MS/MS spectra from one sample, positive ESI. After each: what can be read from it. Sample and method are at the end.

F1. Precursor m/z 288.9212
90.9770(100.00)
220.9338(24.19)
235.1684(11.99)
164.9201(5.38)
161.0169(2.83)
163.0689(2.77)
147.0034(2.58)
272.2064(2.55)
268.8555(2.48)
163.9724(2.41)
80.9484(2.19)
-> Reads as inorganic or metal-containing ion. A better scan would help confirm this. tR 226 s.

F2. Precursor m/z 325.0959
325.0958(100.00) C13H17N4O4S+ (precursor)
156.0110(66.21) C6H6NO2S+ (loss of C7H11N3O2)
108.0446(46.00) C6H6NO+
170.0919(44.92) C7H12N3O2+ (loss of C6H5NO2S)
80.9483(39.01)
142.0609(22.80) C5H8N3O2+ (loss of C8H9NO2S)
92.0498(15.71) C6H6N+
62.9824(14.69)
82.9454(11.54)
232.0375(11.29) C7H10N3O4S+ (loss of C6H7N)
259.1179(11.21) C13H15N4O2+ (loss of H2O2S)
232.0020(10.32)
297.0620(8.58)
169.0833(8.03)
288.7281(7.51)
176.8328(7.02)
117.0220(6.98)
235.9763(6.92)
97.9043(6.68)
67.8857(6.54)
54.9580(5.43)
-> Likely formula C13H16N4O4S ([M+H]+, ion C13H17N4O4S+). Class: Benzene and substituted derivatives. A better scan would help confirm this. tR 222 s.
Chance of each structure for C13H16N4O4S [M+H]+: CCOc1ncnc(NS(=O)(=O)c2ccc(N)cc2)c1OC, p=10%; CCOc1cc(NS(=O)(=O)c2ccc(N)cc2)nc(OC)n1 (in silico), p=3%; other, p=87%

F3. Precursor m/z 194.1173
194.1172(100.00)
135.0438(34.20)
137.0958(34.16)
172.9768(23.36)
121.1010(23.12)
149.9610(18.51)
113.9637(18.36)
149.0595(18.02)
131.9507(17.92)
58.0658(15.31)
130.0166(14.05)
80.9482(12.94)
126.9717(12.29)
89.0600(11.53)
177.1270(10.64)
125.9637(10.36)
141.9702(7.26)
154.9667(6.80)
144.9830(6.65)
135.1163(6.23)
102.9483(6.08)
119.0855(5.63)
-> Likely formula C11H15NO2 ([M+H]+, ion C11H16NO2+). tR 214 s.

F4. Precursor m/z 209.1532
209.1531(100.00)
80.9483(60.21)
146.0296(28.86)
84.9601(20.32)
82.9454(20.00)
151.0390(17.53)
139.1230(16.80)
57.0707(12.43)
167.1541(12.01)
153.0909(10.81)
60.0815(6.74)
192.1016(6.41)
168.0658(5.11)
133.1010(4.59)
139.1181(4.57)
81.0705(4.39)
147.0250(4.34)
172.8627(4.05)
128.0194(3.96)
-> Composition C13H21O2+; not identified further. A better scan would help confirm this. Much of the strong signal is not assigned to this ion. tR 223 s.

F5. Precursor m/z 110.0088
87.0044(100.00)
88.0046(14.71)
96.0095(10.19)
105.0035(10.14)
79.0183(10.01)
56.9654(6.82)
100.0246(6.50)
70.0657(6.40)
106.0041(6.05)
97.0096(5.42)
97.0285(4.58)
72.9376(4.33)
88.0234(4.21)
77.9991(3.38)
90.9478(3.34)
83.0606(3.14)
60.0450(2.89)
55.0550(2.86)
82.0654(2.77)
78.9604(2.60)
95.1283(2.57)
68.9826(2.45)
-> Probably not a sample metabolite as such: magnesium adduct ion, MgC3H4NO2+. tR 210 s.

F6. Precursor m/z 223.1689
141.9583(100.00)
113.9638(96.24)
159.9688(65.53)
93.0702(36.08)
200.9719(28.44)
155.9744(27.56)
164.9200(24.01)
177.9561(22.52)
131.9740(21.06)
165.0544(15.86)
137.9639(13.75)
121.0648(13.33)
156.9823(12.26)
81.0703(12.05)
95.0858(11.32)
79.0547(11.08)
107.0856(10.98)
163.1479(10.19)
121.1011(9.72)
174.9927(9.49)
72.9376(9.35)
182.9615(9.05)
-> Likely formula C14H22O2 ([M+H]+, ion C14H23O2+). Much of the strong signal is not assigned to this ion. tR 215 s.

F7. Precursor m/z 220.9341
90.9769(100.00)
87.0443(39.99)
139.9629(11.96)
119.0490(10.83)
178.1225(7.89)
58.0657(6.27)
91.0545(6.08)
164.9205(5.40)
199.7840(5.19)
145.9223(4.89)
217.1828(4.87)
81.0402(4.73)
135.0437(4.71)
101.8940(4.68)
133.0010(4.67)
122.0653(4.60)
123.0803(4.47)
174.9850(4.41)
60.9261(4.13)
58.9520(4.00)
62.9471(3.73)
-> Reads as inorganic or metal-containing ion. tR 226 s.

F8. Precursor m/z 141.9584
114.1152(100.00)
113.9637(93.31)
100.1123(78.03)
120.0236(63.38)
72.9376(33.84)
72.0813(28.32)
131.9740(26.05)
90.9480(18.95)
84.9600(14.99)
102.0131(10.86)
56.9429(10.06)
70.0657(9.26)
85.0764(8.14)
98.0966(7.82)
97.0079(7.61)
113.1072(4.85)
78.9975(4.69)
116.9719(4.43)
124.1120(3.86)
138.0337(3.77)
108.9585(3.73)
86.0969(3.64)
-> Reads as inorganic or metal-containing ion. tR 208 s.

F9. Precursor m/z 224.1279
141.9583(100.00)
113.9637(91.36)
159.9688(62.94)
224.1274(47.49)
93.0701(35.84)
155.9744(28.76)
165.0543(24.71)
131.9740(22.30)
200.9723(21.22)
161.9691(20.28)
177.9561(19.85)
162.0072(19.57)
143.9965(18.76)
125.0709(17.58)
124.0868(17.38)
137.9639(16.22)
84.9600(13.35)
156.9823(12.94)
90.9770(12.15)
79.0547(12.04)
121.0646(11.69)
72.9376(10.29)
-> Ion formula probably C12H18NO3+. This spectrum alone may not be enough to confirm it. Much of the strong signal is not assigned to this ion. tR 223 s.

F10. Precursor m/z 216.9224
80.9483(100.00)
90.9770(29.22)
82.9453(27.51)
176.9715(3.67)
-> Probably not a sample metabolite as such: salt cluster ion, C2O2ClF3Na3+. tR 220 s.

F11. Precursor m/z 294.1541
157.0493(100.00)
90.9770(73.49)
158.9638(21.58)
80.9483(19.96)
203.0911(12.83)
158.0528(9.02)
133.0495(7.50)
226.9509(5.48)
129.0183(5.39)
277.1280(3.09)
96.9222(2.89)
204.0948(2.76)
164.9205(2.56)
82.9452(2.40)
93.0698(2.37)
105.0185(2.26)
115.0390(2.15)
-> Likely Triethyl citrate, CCOC(=O)CC(O)(CC(=O)OCC)C(=O)OCC (C12H20O7, [M+NH4]+). Much of the strong signal is not assigned to this ion. tR 216 s.

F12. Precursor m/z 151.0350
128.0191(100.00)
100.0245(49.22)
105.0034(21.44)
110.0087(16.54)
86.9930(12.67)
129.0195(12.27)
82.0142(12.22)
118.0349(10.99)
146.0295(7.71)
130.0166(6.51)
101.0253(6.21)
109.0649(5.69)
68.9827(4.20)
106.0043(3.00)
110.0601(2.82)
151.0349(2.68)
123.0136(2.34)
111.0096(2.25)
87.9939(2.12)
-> Probably not a sample metabolite as such: magnesium adduct ion, MgC5H7N2O2+. tR 211 s.

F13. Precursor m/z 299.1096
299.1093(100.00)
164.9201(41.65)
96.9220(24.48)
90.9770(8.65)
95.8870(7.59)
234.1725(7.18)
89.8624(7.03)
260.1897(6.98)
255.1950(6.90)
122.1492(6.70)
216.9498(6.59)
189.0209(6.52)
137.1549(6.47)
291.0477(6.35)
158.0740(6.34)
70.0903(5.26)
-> Composition C12H20NaO7+; not identified further. Another ion of the same compound would help confirm this. tR 217 s.

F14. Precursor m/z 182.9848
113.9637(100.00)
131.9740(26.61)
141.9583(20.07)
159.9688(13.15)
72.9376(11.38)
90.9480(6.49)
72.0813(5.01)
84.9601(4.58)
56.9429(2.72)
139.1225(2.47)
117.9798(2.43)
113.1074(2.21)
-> Reads as inorganic or metal-containing ion. tR 214 s.

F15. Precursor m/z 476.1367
193.0491(100.00) C10H9O4+
121.0283(18.59) C7H5O2+
90.9770(10.71)
350.1015(9.74) C20H16NO5+ (loss of C3H10O3S)
80.9483(7.05)
380.1452(6.55)
381.3859(6.13)
271.2048(6.10)
234.1716(6.06)
435.7132(5.95)
328.2501(5.85)
267.2314(5.64)
321.9016(5.54)
194.0528(5.50)
465.5545(5.32)
142.0358(5.05)
73.9335(4.64)
-> Ion formula probably C23H26NO8S+. tR 224 s.

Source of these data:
Organism or sample type: Homo sapiens
Instrument: Q Exactive
Material: blood plasma
Study: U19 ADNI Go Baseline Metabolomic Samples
Keywords: plasma
